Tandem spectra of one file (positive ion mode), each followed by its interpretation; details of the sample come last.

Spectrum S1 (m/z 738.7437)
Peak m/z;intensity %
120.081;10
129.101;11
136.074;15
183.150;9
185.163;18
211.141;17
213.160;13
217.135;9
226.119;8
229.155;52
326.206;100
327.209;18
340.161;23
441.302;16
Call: By mass alone: 120.081 C8H10N+. No formula scored well. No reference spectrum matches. Observed at 284 s.

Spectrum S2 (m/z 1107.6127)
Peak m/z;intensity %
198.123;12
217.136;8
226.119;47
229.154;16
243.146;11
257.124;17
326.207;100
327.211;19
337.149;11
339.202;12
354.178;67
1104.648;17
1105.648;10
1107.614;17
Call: No formula scored well. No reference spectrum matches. Observed at 286 s.

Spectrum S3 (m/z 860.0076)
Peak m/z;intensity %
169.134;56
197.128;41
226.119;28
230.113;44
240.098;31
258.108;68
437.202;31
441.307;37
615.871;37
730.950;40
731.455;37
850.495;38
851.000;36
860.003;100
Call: By mass alone: 169.134 C9H17N2O+. No formula scored well. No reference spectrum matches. Observed at 289 s.

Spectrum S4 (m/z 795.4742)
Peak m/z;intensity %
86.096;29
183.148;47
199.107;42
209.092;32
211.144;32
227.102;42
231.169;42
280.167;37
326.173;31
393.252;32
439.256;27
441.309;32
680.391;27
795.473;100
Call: By mass alone: 86.096 C5H12N+. Often a marker: 86.096 (leucine or isoleucine immonium); isomers are possible. No formula scored well. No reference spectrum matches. Observed at 292 s.

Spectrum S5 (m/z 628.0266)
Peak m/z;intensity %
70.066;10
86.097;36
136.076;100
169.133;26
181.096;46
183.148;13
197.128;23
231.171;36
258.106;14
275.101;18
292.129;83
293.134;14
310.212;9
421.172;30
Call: By mass alone: 169.133 C9H17N2O+, 136.076 C8H10NO+, 86.097 C5H12N+. Often a marker: 136.076 (tyrosine immonium), 86.097 (leucine or isoleucine immonium); isomers are possible. No formula scored well. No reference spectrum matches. Observed at 292 s.

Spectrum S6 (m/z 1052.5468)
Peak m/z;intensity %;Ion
217.134;19;C13H17N2O+
226.119;47;C10H16N3O3+
227.105;32;C11H11N6+
243.147;18;
245.129;20;C14H17N2O2+
326.173;43;C16H20N7O+
354.178;56;
491.249;100;
492.253;26;
735.372;95;
736.374;43;
806.413;26;
887.463;16;
1052.543;55;C55H74N9O12+ precursor
Call: [M+H]+ of C55H73N9O12; a weak lead is CC(NC(=O)C(NC(=O)C(N)Cc1ccccc1)C(C)C)C(=O)N1CCCC1C(=O)NC(Cc1ccccc1)C(=O)N1CCCC1C(=O)NC(CCC(=O)O)C(=O)NC(C(=O)NC(Cc1ccccc1)C(=O)O)C(C)C or something close to it. Likely class: Carboxylic acids and derivatives. Observed at 299 s.
Candidates for C55H73N9O12 [M+H]+, with the chance of each: CC(NC(=O)C(NC(=O)C(N)Cc1ccccc1)C(C)C)C(=O)N1CCCC1C(=O)NC(Cc1ccccc1)C(=O)N1CCCC1C(=O)NC(CCC(=O)O)C(=O)NC(C(=O)NC(Cc1ccccc1)C(=O)O)C(C)C 62%; none of these 38%

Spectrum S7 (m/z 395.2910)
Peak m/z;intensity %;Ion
147.080;57;C10H11O+
151.075;40;C9H11O2+
163.075;51;C10H11O2+
175.076;44;C11H11O2+
175.112;27;C12H15O+
185.096;25;C13H13O+
189.129;25;
245.189;62;C17H25O+ (loss of C5H14N2O3)
255.172;25;
273.184;49;
330.241;100;C21H32NO2+ (loss of CH7NO2)
359.269;96;C22H35N2O2+ (loss of 2 H2O)
360.256;66;
377.280;100;C22H37N2O3+ (loss of H2O)
Call: Tentative composition C22H39N2O4+. This scan alone may not settle the call. Observed at 315 s.

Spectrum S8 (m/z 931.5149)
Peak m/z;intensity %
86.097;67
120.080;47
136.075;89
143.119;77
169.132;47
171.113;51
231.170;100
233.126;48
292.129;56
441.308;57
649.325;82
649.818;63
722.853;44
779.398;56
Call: By mass alone: 171.113 C8H15N2O2+, 86.097 C5H12N+. Often a marker: 86.097 (leucine or isoleucine immonium); isomers are possible. No formula scored well. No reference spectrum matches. Observed at 320 s.

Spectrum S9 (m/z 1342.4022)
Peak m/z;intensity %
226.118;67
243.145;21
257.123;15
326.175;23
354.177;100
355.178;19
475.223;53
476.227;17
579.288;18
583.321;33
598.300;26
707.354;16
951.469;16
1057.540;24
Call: No formula scored well. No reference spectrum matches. Observed at 330 s.

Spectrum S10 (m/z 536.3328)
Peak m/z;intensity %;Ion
104.108;12;C5H14NO+
124.999;4;
184.073;100;C5H15NO4P+
185.078;5;
258.112;3;
518.325;16;C26H49NO7P+ (loss of H2O)
519.313;5;
536.332;7;C26H51NO8P+ precursor
Call: A weak lead: LPC 18:2;O, C26H50NO8P, [M+H]+. Observed at 345 s.

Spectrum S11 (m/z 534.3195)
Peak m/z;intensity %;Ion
104.088;4;
104.107;31;C5H14NO+
146.983;12;C2H5NaO4P+
184.073;73;
185.082;5;C9H13O4+
351.253;5;C21H35O4+ (loss of C3H15NNaO4P)
475.241;100;C21H41NaO8P+ (loss of C3H9N)
476.247;14;
518.325;3;
534.322;17;C24H50NNaO8P+ precursor
Call: A weak lead: LPC 16:0;O, C24H50NO8P, [M+Na]+. This ion alone may not settle the call. Observed at 353 s.

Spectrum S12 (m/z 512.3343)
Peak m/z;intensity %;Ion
86.094;2;
104.107;16;C5H14NO+
105.108;2;
184.073;100;C5H15NO4P+
185.079;4;
494.327;4;
510.321;6;
512.335;15;C24H51NO8P+ precursor
Call: A weak lead: LPC 16:0;O, C24H50NO8P, [M+H]+. Observed at 356 s.

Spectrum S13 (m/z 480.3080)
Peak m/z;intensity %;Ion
104.108;19;C5H14NO+
184.073;100;C5H15NO4P+
185.079;7;
462.296;5;
480.306;16;C23H47NO7P+ precursor
Call: A weak lead: LPC 15:1, C23H46NO7P, [M+H]+. This scan alone may not settle the call. Observed at 387 s.

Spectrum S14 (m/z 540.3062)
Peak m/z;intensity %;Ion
86.097;6;C5H12N+
104.107;41;C5H14NO+
146.982;17;C2H5NaO4P+
184.075;7;
317.177;3;
335.189;6;
335.258;14;C21H35O3+
471.184;7;
481.233;100;C23H39NaO7P+ (loss of C3H9N)
482.236;27;
483.238;3;
500.313;7;
537.302;3;
540.306;12;C26H48NNaO7P+ precursor
Call: C26H48NNaO7P+; most likely C26H48NO7P as [M+Na]+. No structure assigned. Likely class: Glycerophospholipids. Observed at 393 s.

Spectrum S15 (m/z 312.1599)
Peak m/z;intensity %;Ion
112.077;6;
131.048;20;C9H7O+ (loss of C10H15NO2)
138.091;10;C8H12NO+ (loss of C11H10O2)
141.069;94;C11H9+ (loss of C8H13NO3)
142.072;8;
161.061;6;
169.064;100;C12H9O+ (loss of C7H13NO2)
170.067;12;
185.058;7;
197.060;32;C13H9O2+ (loss of C6H13NO)
198.064;6;
199.075;20;C13H11O2+ (loss of C6H11NO)
227.069;52;
228.073;10;
Call: The ion is C19H22NO3+. Likely class: Benzodioxoles. This scan alone may not settle the call. Observed at 397 s.

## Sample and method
Source given for the study: food metagenome
MS platform: maXis
Study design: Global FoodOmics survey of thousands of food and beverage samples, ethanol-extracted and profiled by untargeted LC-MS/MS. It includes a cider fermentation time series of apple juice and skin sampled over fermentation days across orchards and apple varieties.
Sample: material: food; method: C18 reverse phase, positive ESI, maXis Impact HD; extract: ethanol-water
Study: GFOP - Food - Plate1-26;28
Accession: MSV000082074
